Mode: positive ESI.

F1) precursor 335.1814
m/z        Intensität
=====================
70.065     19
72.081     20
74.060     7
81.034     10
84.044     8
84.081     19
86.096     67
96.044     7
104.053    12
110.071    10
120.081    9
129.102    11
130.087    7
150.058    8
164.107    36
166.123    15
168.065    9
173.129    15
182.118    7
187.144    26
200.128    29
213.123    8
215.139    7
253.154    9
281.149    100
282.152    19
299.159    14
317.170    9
Precursor loses 2 H2O to 299.159, 3 H2O to 281.149, C6H10O5 to 173.129. Tentative formulas, best first: C14H27N2O7+ (88% of fragment height). If right, neutral C14H26N2O7, [M+H]+. Assuming C14H27N2O7+: peaks explained: 317.170 C14H25N2O6+, 299.159 C14H23N2O5+, 281.149 C14H21N2O4+, 253.154 C13H21N2O3+, 215.139 C10H19N2O3+, 213.123 C10H17N2O3+, 200.128 C10H18NO3+, 187.144 C9H19N2O2+, 182.118 C10H16NO2+, 173.129 C8H17N2O2+, 168.065 C8H10NO3+, 166.123 C10H16NO+, 164.107 C10H14NO+, 130.087 C6H12NO2+, 129.102 C6H13N2O+, 120.081 C8H10N+, 96.044 C5H6NO+, 86.096 C5H12N+, 84.081 C5H10N+, 84.044 C4H6NO+, 81.034 C5H5O+, 74.060 C3H8NO+, 72.081 C4H10N+, 70.065 C4H8N+. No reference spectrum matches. RT 33 s.

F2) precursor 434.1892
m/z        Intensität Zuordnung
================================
70.065     11         C4H8N+
72.081     28         C4H10N+
84.081     9          C5H10N+
86.096     10         C5H12N+
110.097    3          C7H12N+
112.039    5          C5H6NO2+
112.112    6          C7H14N+
127.087    18         C6H11N2O+
129.102    5          C6H13N2O+
129.139    3          C7H17N2+
137.046    16
151.087    5          C8H11N2O+
159.059    4          C6H11N2OS+
169.097    48         C8H13N2O2+
170.101    4
183.113    6          C9H15N2O2+
201.069    29
235.057    5
240.170    5          C12H22N3O2+
257.197    5          C12H25N4O2+
272.142    5          C12H22N3O2S+
306.129    6
316.197    3          C13H26N5O4+
323.156    13
374.168    3          C15H28N5O2S2+ loss of C2H4O2
392.178    4          C15H30N5O3S2+ loss of C2H2O
416.178    7          C17H30N5O3S2+ loss of H2O
434.189    100        C17H32N5O4S2+ (precursor)
Likely formula C17H31N5O4S2 ([M+H]+, ion C17H32N5O4S2+). Confidence 0.86. RT 27 s.

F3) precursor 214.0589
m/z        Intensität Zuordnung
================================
70.065     84         C4H8N+
72.081     97         C4H10N+
84.044     15         C4H6NO+
84.081     53         C5H10N+
86.060     6          C4H8NO+
86.096     42         C5H12N+
105.003    9
110.071    31         C5H8N3+
114.066    9          C4H8N3O+ loss of C2H5KO2
116.071    100        C5H10NO2+ (piece *CCCC(N)C(=O)O)
123.092    16
128.107    8
129.102    20         C6H13N2O+ loss of KNO2
130.087    15         C6H12NO2+ loss of HKN2O
142.035    9
147.113    9
155.082    12
156.077    8          C6H10N3O2+ loss of H3KO
160.045    6
170.030    26
173.029    9
179.081    9
188.041    14
191.040    9
197.091    10
197.128    5
206.051    6
214.056    11
Likely Citrulline, NC(=O)NCCCC(N)C(=O)O (C6H13N3O3, [M+K]+). Likely class: Carboxylic acids and derivatives. This scan alone may not settle the call. Confidence 0.79. RT 22 s.
Ranked candidates for C6H13N3O3 [M+K]+: Citrulline, NC(=O)NCCCC(N)C(=O)O: 0.79; other: 0.21

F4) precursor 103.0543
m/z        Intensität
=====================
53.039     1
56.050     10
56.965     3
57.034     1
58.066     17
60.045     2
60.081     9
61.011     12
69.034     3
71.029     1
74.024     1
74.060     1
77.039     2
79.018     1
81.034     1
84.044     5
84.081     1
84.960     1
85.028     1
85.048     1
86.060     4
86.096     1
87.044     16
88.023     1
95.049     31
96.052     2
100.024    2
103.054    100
Composition C8H7+; not identified further. This scan alone may not settle the call. RT 33 s.

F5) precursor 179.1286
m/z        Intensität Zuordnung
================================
55.055     5          C4H7+
56.050     4          C3H6N+
60.045     4
69.070     8          C5H9+
70.065     44         C4H8N+
71.069     2
72.045     2
72.081     47         C4H10N+
73.084     2
74.060     5
84.044     6
84.081     55         C5H10N+ loss of C4H5N3
85.028     3
85.084     2
86.096     100        C5H12N+ loss of C4H3N3
87.100     5
101.107    4
110.071    7          C5H8N3+ loss of C4H7N
116.071    3
120.081    4
121.065    4
129.102    33
130.086    32
135.068    2
147.113    35
156.079    4
162.076    3
175.119    4
Tentative composition C9H15N4+. This spectrum alone may not be enough to confirm it. Confidence 0.55. RT 29 s.

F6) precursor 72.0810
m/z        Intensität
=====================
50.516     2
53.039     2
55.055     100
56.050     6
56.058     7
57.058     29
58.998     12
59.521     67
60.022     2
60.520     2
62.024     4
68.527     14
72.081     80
Composition C4H10N+; not identified further. May be an in-source fragment. RT 24 s.

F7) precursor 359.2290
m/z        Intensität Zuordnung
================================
70.065     11         C4H8N+
72.081     59         C4H10N+
74.060     5          C3H8NO+
84.044     11         C4H6NO+
84.081     19         C5H10N+
86.096     100        C5H12N+
87.100     4
101.071    6          C4H9N2O+
102.055    3
110.071    4          C5H8N3+
120.081    4
129.102    24         C6H13N2O+
130.050    45         C5H8NO3+
130.086    5          C6H12NO2+
131.054    3
143.118    4          C7H15N2O+
147.076    83         C5H11N2O3+
147.113    5          C6H15N2O2+
148.061    6          C5H10NO4+
148.080    5
166.086    3
185.165    45         C10H21N2O+
186.168    5
187.144    4
189.123    3
199.181    5          C11H23N2O+
213.160    16         C11H21N2O2+
260.160    9          C11H22N3O4+ loss of C5H9NO
Likely formula C16H30N4O5 ([M+H]+, ion C16H31N4O5+). Likely class: Polypeptides. Confidence 0.97. RT 38 s.
Ranked candidates for C16H30N4O5 [M+H]+: Val-Leu-Gln, CC(C)CC(NC(=O)C(N)C(C)C)C(=O)NC(CCC(N)=O)C(=O)O: 0.21; Val-Ile-Gln, CCC(C)C(NC(=O)C(N)C(C)C)C(=O)NC(CCC(N)=O)C(=O)O: 0.12; other: 0.67

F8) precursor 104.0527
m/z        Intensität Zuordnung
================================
56.050     47         C3H6N+ loss of CH4S
56.965     2
57.034     1
57.053     3
58.066     34         C3H8N+ loss of CH2S
59.069     1
60.045     17
60.081     25         C3H10N+ loss of CS
61.011     100        C2H5S+ loss of C2H5N
62.010     1
62.014     2
68.050     1
69.034     9
71.029     13
80.034     3
85.028     1
86.060     9
86.096     2
87.004     2
87.044     37
88.039     3
88.047     2
95.049     1
100.024    8
Tentative composition C4H10NS+. May be an in-source fragment. Confidence 0.86. RT 27 s.

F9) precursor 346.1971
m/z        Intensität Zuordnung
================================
60.045     6          C2H6NO+
70.065     6          C4H8N+
72.081     44         C4H10N+
74.060     6          C3H8NO+
84.044     5          C4H6NO+
84.081     8          C5H10N+
86.096     100        C5H12N+
87.100     5
105.066    4          C3H9N2O2+
116.071    4
118.086    4
129.102    7          C6H13N2O+
130.086    4
132.102    4
147.113    4          C6H15N2O2+
173.128    16         C8H17N2O2+
183.113    6          C9H15N2O2+
185.165    46         C10H21N2O+
186.112    8          C9H16NO3+
186.168    6
200.140    9          C9H18N3O2+
201.124    11         C9H17N2O3+
213.160    16         C11H21N2O2+
216.098    5          C8H14N3O4+
233.113    3
293.149    5          C15H21N2O4+ loss of 2 H2O + NH3
311.159    4          C15H23N2O5+ loss of H2O + NH3
329.179    4
Likely formula C15H27N3O6 ([M+H]+, ion C15H28N3O6+). Likely class: Polypeptides. Confidence 0.97. RT 38 s.
Ranked candidates for C15H27N3O6 [M+H]+: Val-Leu-Asp, CC(C)CC(NC(=O)C(N)C(C)C)C(=O)NC(CC(=O)O)C(=O)O: 0.11; Val-Ile-Asp, CCC(C)C(NC(=O)C(N)C(C)C)C(=O)NC(CC(=O)O)C(=O)O: 0.05; Leu-Val-Asp, CC(C)CC(N)C(=O)NC(C(=O)NC(CC(=O)O)C(=O)O)C(C)C: 0.03; other: 0.81

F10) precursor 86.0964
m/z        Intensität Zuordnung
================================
53.003     3
55.018     3
56.050     5          C3H6N+ loss of C2H6
56.965     12
57.034     4
57.058     13
58.066     7          C3H8N+ loss of C2H4
59.050     5
67.055     2
68.050     2
69.009     8
69.034     13
69.070     60         C5H9+ loss of NH3
70.029     1
70.066     3          C4H8N+ loss of CH4
70.074     3
71.050     1
71.074     1
72.937     8
76.026     3
77.009     1
84.081     9
86.096     100        C5H12N+ (precursor)
Likely formula C5H11N ([M+H]+, ion C5H12N+). Confidence 0.78. RT 33 s.
Ranked candidates for C5H11N [M+H]+: Piperidine, C1CCNCC1: 0.16; pentan-2-imine, CCCC(C)=N: 0.04; 2-Methylpyrrolidine, CC1CCCN1: 0.03; other: 0.77

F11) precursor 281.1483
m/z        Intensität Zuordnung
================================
55.055     6          C4H7+
56.050     8          C3H6N+
60.045     5          C2H6NO+
70.065     9          C4H8N+
72.081     100        C4H10N+
73.084     5
74.060     7          C3H8NO+
84.044     7          C4H6NO+
84.081     22         C5H10N+
86.096     26         C5H12N+
104.053    14
110.071    7
116.071    5          C5H10NO2+
120.081    37         C8H10N+
121.084    5
123.079    7
129.102    15         C6H13N2O+
130.086    9          C6H12NO2+
136.076    80         C8H10NO+
137.079    9
147.113    8          C6H15N2O2+
150.077    6          C5H12NO4+
151.061    5
165.055    6          C9H9O3+
182.081    14         C9H12NO3+ loss of C5H9NO
195.113    5          C10H15N2O2+ loss of C4H6O2
234.112    7          C13H16NO3+ loss of CH5NO
281.150    7          C14H21N2O4+ (precursor)
[M+H]+ of C14H20N2O4; probably Val-Tyr, CC(C)C(N)C(=O)NC(Cc1ccc(O)cc1)C(=O)O or a near isomer. Likely class: Carboxylic acids and derivatives. Confidence 0.70. RT 39 s.
Ranked candidates for C14H20N2O4 [M+H]+: Val-Tyr, CC(C)C(N)C(=O)NC(Cc1ccc(O)cc1)C(=O)O: 0.70; other: 0.30

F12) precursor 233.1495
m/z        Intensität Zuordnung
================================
56.050     8          C3H6N+
58.066     3
69.070     1
70.065     2
72.081     4
74.060     100        C3H8NO+
75.064     4
84.044     4
84.081     3
86.096     34         C5H12N+
87.100     5
101.071    4          C4H9N2O+
110.071    1
120.081    2
121.065    1
129.102    1
130.086    1
132.102    29         C6H14NO2+
133.106    3
142.123    1
143.118    2
169.134    2
187.144    20         C9H19N2O2+ loss of CH2O2
188.148    3
215.139    5          C10H19N2O3+ loss of H2O
233.149    13         C10H21N2O4+ (precursor)
Likely formula C10H20N2O4 ([M+H]+, ion C10H21N2O4+). Likely class: Carboxylic acids and derivatives. Confidence 0.98. RT 37 s.
Ranked candidates for C10H20N2O4 [M+H]+: Threonylleucine, CC(C)CC(NC(=O)C(N)C(C)O)C(=O)O: 0.30; Thr-Ile, CCC(C)C(NC(=O)C(N)C(C)O)C(=O)O: 0.10; other: 0.60

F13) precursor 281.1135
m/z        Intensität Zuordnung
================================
56.050     5          C3H6N+
60.045     3
70.065     8          C4H8N+
72.081     54         C4H10N+
74.060     11         C3H8NO+
84.044     5          C4H6NO+
84.081     16         C5H10N+
86.096     17         C5H12N+
91.054     3
104.053    7
110.071    4
116.071    3
119.049    3
120.081    100        C8H10N+
121.084    11
129.102    9          C6H13N2O+
130.086    7          C6H12NO2+
131.058    3
136.076    48         C8H10NO+
137.079    6
147.113    5
150.077    51         C5H12NO4+
151.062    6
165.055    6          C9H9O3+
182.081    12         C9H12NO3+ loss of C4H5NO2
234.112    6
262.109    4
281.112    4          C13H17N2O5+ (precursor)
[M+H]+ of C13H16N2O5; a weak lead is H-phe-asp-oh, NC(Cc1ccccc1)C(=O)NC(CC(=O)O)C(=O)O or something close to it. Likely class: Carboxylic acids and derivatives. Confidence 0.69. RT 36 s.
Ranked candidates for C13H16N2O5 [M+H]+: H-phe-asp-oh, NC(Cc1ccccc1)C(=O)NC(CC(=O)O)C(=O)O: 0.69; other: 0.31

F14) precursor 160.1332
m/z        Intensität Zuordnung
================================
58.066     7          C3H8N+
59.073     5
60.081     19         C3H10N+
70.065     9          C4H8N+ loss of C4H10O2
72.081     3          C4H10N+ loss of C4H8O2
84.044     7          C4H6NO+ loss of C4H12O
84.081     12         C5H10N+ loss of C3H8O2
86.060     4          C4H8NO+ loss of C4H10O
86.096     12         C5H12N+ loss of C3H6O2
90.055     2          C3H8NO2+ loss of C5H10
98.060     17         C5H8NO+ loss of C3H10O
101.060    2          C5H9O2+ loss of C3H9N
102.055    3          C4H8NO2+ loss of C4H10
104.071    3          C4H10NO2+ loss of C4H8
113.071    4
114.055    5
114.128    3          C7H16N+ loss of CH2O2
116.071    7          C5H10NO2+ loss of C3H8
120.081    8
124.076    2
126.055    2
129.102    4
130.050    3
130.087    4          C6H12NO2+ loss of C2H6
142.086    22
144.066    2
147.113    2
160.133    100        C8H18NO2+ (precursor)
Composition C8H18NO2+; not identified further. Confidence 1.00. RT 26 s.

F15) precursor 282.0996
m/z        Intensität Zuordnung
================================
56.050     2
61.011     2
70.065     3
72.081     3
81.034     7          C5H5O+
84.081     6          C5H10N+
86.096     3
88.039     4
104.053    7          C4H10NS+
120.081    3
130.086    3
131.058    3
133.032    11         C5H9O2S+
134.060    3
136.076    11         C8H10NO+
147.113    2
148.060    3
150.058    4
150.077    5          C5H12NO4+
152.057    100        C4H10NO5+
154.050    3
182.064    5          C9H12NOS+
190.071    4
200.074    8          C9H14NO2S+ loss of CH6O4
218.084    6          C9H16NO3S+ loss of CH2O2 + H2O
246.079    22         C10H16NO4S+ loss of 2 H2O
247.082    3
264.089    12         C10H18NO5S+ loss of H2O
Likely formula C10H19NO6S ([M+H]+, ion C10H20NO6S+). This scan alone may not settle the call. Confidence 0.80. RT 27 s.

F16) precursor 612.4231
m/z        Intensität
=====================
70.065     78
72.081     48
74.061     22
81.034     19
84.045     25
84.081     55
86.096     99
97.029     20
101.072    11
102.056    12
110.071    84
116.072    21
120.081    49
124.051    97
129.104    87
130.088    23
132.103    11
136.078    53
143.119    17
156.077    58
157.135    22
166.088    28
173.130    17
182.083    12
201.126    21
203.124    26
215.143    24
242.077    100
Low-mass fragments fit 143.119 C7H15N2O+, 120.081 C8H10N+, 116.072 C5H10NO2+, 102.056 C4H8NO2+, 101.072 C4H9N2O+, 86.096 C5H12N+, 84.081 C5H10N+, 84.045 C4H6NO+, 74.061 C3H8NO+, 72.081 C4H10N+, 70.065 C4H8N+. Possible markers: 120.081 (phenylalanine immonium), 86.096 (leucine or isoleucine immonium), 84.081 (lysine or pipecolate immonium). No confident formula. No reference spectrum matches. RT 36 s.

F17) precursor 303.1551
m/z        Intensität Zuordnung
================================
70.065     44         C4H8N+
72.081     100        C4H10N+
74.060     15         C3H8NO+
84.044     21         C4H6NO+
84.081     73         C5H10N+
86.096     85         C5H12N+
87.055     9          C3H7N2O+
102.055    11         C4H8NO2+
110.071    16
115.087    8          C5H11N2O+
116.071    21         C5H10NO2+
129.102    63         C6H13N2O+
130.050    15         C5H8NO3+
130.087    38         C6H12NO2+
133.061    29         C4H9N2O3+
143.118    41         C7H15N2O+
147.076    13         C5H11N2O3+
147.113    41         C6H15N2O2+
156.077    10
157.133    14         C8H17N2O+
159.076    11         C6H11N2O3+
171.113    14         C8H15N2O2+
171.149    16         C9H19N2O+
173.092    8          C7H13N2O3+
175.119    21
187.072    8          C7H11N2O4+
213.123    31         C10H17N2O3+ loss of C3H6O3
303.152    47         C13H23N2O6+ (precursor)
Tentative composition C13H23N2O6+. This spectrum alone may not be enough to confirm it. Confidence 0.60. RT 23 s.
Ranked candidates for C13H22N2O6 [M+H]+: CC(=O)NC(CCCN(O)C(=O)C=C(C)CCO)C(=O)O: 0.29; other: 0.71

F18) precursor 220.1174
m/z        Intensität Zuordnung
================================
56.050     10         C3H6N+
60.045     100        C2H6NO+
70.065     9          C4H8N+
72.045     8          C3H6NO+
72.081     30         C4H10N+
74.060     21         C3H8NO+
84.081     13         C5H10N+
85.065     8          C5H9O+
86.096     96         C5H12N+
87.055     8
87.100     10
90.055     99         C3H8NO2+
98.024     8          C4H4NO2+
103.075    7          C5H11O2+
104.053    19
116.034    15         C4H6NO3+
124.076    11         C7H10NO+ loss of C2H8O4
127.087    8
132.102    85         C6H14NO2+ loss of C3H4O3
133.032    11
133.106    13
150.058    39
173.129    57
174.132    10
184.097    22         C9H14NO3+ loss of 2 H2O
201.123    9
202.108    29         C9H16NO4+ loss of H2O
220.118    28         C9H18NO5+ (precursor)
Tentatively pantothenic acid, CC(C)(CO)C(O)C(=O)NCCC(=O)O (C9H17NO5, [M+H]+). Confidence 0.58. RT 31 s.
Ranked candidates for C9H17NO5 [M+H]+: pantothenic acid, CC(C)(CO)C(O)C(=O)NCCC(=O)O: 0.58; other: 0.42

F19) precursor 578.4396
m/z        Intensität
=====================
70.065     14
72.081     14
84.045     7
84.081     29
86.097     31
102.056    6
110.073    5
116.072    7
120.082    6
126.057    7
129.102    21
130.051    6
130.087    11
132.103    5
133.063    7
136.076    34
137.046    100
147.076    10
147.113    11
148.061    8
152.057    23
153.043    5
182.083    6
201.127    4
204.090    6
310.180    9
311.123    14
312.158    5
Low-mass fragments fit 102.056 C4H8NO2+, 86.097 C5H12N+, 84.081 C5H10N+, 84.045 C4H6NO+, 72.081 C4H10N+, 70.065 C4H8N+. Possible markers: 86.097 (leucine or isoleucine immonium), 84.081 (lysine or pipecolate immonium). No confident formula. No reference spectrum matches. RT 28 s.

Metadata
Species: Mus musculus
Instrument: Q-Exactive
Study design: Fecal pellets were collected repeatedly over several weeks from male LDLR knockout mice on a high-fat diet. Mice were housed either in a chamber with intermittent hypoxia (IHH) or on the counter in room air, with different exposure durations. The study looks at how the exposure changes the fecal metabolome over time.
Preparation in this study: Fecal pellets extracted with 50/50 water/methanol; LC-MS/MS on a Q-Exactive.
Setting: On counter
Time: collection 1
Genotype: LDLR knockout
Extract: 50/50 water/methanol
Latitude and longitude as deposited: 32.84 N, 117.26 W
Treatment: room air control
Cage: 7
Dose: 6 weeks
Medium: high-fat diet
Material: feces
Title: Mouse Fecal Metabolites
Keywords: Mouse, Fecal, Feces
Repository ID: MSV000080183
